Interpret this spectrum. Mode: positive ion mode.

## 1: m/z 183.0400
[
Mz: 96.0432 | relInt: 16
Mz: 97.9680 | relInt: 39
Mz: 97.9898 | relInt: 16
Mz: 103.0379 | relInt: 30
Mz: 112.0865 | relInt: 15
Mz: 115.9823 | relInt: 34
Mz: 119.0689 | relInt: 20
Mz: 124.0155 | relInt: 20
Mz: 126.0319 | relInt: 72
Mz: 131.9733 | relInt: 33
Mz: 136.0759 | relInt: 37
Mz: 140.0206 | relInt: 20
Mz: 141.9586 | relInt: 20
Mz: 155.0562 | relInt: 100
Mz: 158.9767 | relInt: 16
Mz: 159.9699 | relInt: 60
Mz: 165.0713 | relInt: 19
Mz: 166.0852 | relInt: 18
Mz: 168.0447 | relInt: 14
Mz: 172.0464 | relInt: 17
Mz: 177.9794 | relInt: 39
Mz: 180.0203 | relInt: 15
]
Tentative composition C7H7N2O4+. Elutes at 0.5 min.

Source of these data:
Source: Homo sapiens
Instrument: maXis
Study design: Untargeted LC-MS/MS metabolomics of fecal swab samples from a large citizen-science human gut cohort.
Material: feces
Extract: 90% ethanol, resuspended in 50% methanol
Clinical group: healthy
Project: AmericanGut3K dataset
Accession: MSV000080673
